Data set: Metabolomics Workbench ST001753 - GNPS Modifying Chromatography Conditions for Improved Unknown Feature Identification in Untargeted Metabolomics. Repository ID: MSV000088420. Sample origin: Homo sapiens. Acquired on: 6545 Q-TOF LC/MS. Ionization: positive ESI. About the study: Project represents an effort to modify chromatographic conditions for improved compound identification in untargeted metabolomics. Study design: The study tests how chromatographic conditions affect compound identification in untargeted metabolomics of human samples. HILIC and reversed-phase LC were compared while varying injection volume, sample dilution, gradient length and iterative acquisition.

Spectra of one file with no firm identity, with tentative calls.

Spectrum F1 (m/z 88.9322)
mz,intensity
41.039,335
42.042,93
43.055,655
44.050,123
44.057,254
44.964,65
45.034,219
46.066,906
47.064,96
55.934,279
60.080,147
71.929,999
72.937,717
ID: Probably not a sample metabolite as such: iron adduct ion, FeHO2+.

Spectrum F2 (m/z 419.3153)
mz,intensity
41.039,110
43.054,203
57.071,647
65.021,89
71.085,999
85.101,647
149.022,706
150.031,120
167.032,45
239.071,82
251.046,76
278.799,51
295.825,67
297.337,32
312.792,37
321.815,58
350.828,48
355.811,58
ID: Ion formula probably C26H43O4+. The call may need more than this one scan.
Annotated peaks: 150.031 C8H6O3+• | 85.101 C6H13+ | 71.085 C5H11+ | 57.071 C4H9+ | 43.054 C3H7+ | 41.039 C3H5+

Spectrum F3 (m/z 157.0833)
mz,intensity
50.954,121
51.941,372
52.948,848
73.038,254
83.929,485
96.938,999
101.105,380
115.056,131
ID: Reads as inorganic or metal-containing ion.

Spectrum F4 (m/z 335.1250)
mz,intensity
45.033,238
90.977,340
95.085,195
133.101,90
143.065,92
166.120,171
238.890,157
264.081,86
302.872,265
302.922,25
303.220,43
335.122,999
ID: By mass alone: 133.101 C10H13+, 95.085 C7H11+, 45.033 C2H5O+. No confident formula. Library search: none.

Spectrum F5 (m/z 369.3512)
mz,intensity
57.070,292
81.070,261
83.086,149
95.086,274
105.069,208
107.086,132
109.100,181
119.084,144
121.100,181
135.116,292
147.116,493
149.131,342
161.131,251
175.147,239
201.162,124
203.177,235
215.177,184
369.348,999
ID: By mass alone: 147.116 C11H15+, 135.116 C10H15+, 109.100 C8H13+, 105.069 C8H9+, 95.086 C7H11+, 83.086 C6H11+, 81.070 C6H9+, 57.070 C4H9+. No confident formula. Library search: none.

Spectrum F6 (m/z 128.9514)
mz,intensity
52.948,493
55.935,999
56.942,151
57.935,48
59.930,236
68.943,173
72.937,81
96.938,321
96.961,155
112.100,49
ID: Reads as inorganic or metal-containing ion.

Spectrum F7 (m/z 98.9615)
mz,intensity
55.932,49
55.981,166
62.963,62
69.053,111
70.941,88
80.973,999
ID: Reads as inorganic or metal-containing ion.

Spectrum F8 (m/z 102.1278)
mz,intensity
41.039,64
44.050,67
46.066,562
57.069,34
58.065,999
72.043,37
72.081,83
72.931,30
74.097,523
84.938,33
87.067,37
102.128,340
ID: [M+H]+ of C6H15N, probably Triethylamine, CCN(CC)CC. Class: Organonitrogen compounds.
Annotated peaks: 102.128 C6H16N+ (precursor) | 74.097 C4H12N+ loss of C2H4 | 72.081 C4H10N+ loss of C2H6 | 58.065 C3H8N+ loss of C3H8 | 46.066 C2H8N+ loss of C4H8 | 44.050 C2H6N+ loss of C4H10 | 41.039 C3H5+ loss of C3H11N
Chance of each structure for C6H15N [M+H]+: 0.80 Triethylamine, CCN(CC)CC | 0.20 none of these

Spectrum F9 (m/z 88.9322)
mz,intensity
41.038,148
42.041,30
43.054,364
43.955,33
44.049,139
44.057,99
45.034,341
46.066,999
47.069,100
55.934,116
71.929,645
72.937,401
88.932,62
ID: Probably not a sample metabolite as such: iron adduct ion, FeHO2+.

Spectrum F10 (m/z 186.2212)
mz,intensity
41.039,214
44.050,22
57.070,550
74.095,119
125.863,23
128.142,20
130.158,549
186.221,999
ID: Ion formula probably C12H28N+. The call may need more than this one scan.
Annotated peaks: 186.221 C12H28N+ (precursor) | 130.158 C8H20N+ loss of C4H8 | 57.070 C4H9+ | 41.039 C3H5+

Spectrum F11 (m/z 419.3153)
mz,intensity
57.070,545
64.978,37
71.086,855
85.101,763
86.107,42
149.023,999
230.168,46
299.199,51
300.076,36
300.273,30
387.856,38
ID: Formula candidates: C26H43O4+ (score 0.88, explains 61%). If right, neutral C26H42O4, [M+H]+. Assuming C26H43O4+: fragment formulas: 149.023 C8H5O3+, 85.101 C6H13+, 71.086 C5H11+, 57.070 C4H9+. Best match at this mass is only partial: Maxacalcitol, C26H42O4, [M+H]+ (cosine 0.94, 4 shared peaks).

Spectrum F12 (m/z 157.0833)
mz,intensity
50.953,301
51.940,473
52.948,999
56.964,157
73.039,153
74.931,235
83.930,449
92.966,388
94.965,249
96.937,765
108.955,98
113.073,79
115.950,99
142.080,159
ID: Reads as inorganic or metal-containing ion.

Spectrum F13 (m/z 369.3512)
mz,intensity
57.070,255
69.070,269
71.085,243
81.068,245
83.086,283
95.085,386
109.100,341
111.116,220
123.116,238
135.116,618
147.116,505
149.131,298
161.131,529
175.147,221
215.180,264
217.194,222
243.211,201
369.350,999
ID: Tentatively 5-beta-cholestan-3-beta,6-beta-diol, CC(C)CCCC(C)C1CCC2C3CC(O)C4CC(O)CCC4(C)C3CCC12C or a related isomer (C27H48O2, [M+H-2H2O]+). Class: Steroids and steroid derivatives.
Annotated peaks: 369.350 C27H45+ (precursor) | 243.211 C18H27+ | 217.194 C16H25+ | 175.147 C13H19+ | 149.131 C11H17+ | 147.116 C11H15+ | 135.116 C10H15+ | 123.116 C9H15+ | 109.100 C8H13+ | 95.085 C7H11+ | 83.086 C6H11+ | 71.085 C5H11+ | 69.070 C5H9+ | 57.070 C4H9+
Chance of each structure: 0.30 Cholesterol, CC(C)CCCC(C)C1CCC2C3CC=C4CC(O)CCC4(C)C3CCC12C as [M+H-H2O]+ | 0.05 5-beta-cholestan-3-beta,6-beta-diol, CC(C)CCCC(C)C1CCC2C3CC(O)C4CC(O)CCC4(C)C3CCC12C as [M+H-2H2O]+ | 0.65 none of these

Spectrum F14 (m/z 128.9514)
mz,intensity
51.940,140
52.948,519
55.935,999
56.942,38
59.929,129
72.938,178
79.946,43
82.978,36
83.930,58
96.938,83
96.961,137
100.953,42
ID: Reads as inorganic or metal-containing ion.

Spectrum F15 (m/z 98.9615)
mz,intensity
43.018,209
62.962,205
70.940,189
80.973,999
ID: Reads as inorganic or metal-containing ion.
